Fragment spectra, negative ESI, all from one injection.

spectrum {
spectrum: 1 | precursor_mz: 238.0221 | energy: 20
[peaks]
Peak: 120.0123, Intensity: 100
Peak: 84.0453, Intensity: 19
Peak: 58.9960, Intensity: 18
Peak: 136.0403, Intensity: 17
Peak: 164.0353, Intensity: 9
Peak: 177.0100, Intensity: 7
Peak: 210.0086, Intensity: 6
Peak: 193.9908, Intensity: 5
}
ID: Formula candidates: C7H12NO4S2- (56% of fragment height). The first would be C7H13NO4S2 as [M-H]-. Under C7H12NO4S2-: fragment formulas: 136.0403 C7H6NO2-, 120.0123 C3H6NO2S-, 84.0453 C4H6NO-, 58.9960 C2H3S-. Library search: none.

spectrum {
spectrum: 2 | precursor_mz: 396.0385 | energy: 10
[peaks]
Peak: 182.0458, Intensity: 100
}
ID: Formula candidates: C16H14NO9S- (93% of fragment height). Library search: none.

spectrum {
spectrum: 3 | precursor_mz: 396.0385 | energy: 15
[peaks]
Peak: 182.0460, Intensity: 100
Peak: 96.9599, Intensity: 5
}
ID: Formula: undetermined. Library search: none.

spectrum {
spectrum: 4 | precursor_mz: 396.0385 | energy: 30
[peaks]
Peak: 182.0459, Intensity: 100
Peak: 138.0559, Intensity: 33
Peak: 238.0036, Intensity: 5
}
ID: Formula candidates: C16H14NO9S- (96% of fragment height). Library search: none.

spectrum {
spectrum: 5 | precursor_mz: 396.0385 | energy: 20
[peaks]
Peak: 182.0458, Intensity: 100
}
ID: Formula candidates: C16H14NO9S- (96% of fragment height). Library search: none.

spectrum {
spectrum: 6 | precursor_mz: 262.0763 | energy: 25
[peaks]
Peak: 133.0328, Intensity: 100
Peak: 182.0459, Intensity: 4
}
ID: [M-H]- of C10H17NO5S; a weak lead is 5-(2-acetamido-2-carboxyethyl)sulfanylpentanoic acid, CC(=O)NC(CSCCCCC(=O)O)C(=O)O or something close to it. Likely class: Carboxylic acids and derivatives.
Peak assignments: 133.0328 C5H9O2S-; 182.0459 C8H8NO4- (loss of C2H8OS)
Candidates for C10H17NO5S [M-H]-, with the chance of each: 39% 5-(2-acetamido-2-carboxyethyl)sulfanylpentanoic acid, CC(=O)NC(CSCCCCC(=O)O)C(=O)O; 4% 4-[(2R)-2-acetamido-2-carboxyethyl]sulfanylpentanoic acid, CC(=O)NC(CSC(C)CCC(=O)O)C(=O)O; 57% not listed

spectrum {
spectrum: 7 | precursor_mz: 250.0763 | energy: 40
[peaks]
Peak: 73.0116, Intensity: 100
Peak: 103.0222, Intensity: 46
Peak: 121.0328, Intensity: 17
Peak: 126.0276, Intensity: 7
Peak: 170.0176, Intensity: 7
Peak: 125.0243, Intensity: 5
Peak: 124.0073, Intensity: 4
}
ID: Mass differences fit C5H7NO3 to 121.0328. Formula candidates: C9H16NO5S- (76% of fragment height). The first would be C9H17NO5S as [M-H]-. Under C9H16NO5S-: assigned ions: 125.0243 C6H5O3-, 124.0073 C2H6NO3S-, 121.0328 C4H9O2S-, 103.0222 C4H7OS-, 73.0116 C3H5S-. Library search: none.

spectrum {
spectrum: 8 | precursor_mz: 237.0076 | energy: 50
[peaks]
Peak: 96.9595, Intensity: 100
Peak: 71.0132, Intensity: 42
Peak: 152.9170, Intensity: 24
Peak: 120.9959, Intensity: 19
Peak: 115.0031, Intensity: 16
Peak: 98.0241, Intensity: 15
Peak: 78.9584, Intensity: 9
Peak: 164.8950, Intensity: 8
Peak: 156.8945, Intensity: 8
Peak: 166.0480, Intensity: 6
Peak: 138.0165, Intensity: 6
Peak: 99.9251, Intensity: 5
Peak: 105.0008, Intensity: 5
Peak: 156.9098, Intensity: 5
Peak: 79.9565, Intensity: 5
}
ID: Ion C7H9O7S-, likely [M-H]- of C7H10O7S; structure open.
Peak assignments: 71.0132 C3H3O2-; 96.9595 HO4S-; 105.0008 C3H5O2S-; 115.0031 C4H3O4-; 120.9959 C3H5O3S-

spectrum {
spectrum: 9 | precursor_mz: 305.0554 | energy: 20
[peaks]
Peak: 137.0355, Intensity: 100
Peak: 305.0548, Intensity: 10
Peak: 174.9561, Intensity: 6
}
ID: Tentative composition C11H14ClN2O6-.
Peak assignments: 137.0355 C6H5N2O2-; 174.9561 C4ClN2O4-; 305.0548 C11H14ClN2O6- (precursor)

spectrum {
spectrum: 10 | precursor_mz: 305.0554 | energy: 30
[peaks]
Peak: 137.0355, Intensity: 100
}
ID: Formula candidates: C10H14N2O7P- (100% of fragment height); C11H14ClN2O6- (100% of fragment height). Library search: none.

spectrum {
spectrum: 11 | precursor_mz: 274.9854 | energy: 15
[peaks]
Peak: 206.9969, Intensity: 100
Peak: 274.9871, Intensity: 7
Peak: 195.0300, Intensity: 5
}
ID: Ion C9H7O8S-, likely [M-H]- of C9H8O8S; structure open. This scan alone may not settle the call.
Peak assignments: 195.0300 C9H7O5- (loss of SO3); 274.9871 C9H7O8S- (precursor)

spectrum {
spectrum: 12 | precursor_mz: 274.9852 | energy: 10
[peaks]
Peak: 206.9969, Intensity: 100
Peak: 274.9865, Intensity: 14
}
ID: Ion C9H7O8S-, likely [M-H]- of C9H8O8S; structure open. This scan alone may not settle the call.

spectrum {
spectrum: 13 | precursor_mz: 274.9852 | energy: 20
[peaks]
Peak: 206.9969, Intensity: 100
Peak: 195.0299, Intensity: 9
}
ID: Ion C9H7O8S-, likely [M-H]- of C9H8O8S; structure open. This scan alone may not settle the call.
Peak assignments: 195.0299 C9H7O5- (loss of SO3)

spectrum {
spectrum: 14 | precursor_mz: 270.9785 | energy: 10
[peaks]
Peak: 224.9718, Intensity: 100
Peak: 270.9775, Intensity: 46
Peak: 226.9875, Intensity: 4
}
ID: Likely inorganic or metal-containing ion.

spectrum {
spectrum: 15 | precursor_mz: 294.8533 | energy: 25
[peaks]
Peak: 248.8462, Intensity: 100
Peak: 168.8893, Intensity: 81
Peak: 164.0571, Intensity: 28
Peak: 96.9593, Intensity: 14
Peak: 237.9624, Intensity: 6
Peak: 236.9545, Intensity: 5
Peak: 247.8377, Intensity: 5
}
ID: Likely inorganic or metal-containing ion.

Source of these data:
Study organism: Homo sapiens
Title: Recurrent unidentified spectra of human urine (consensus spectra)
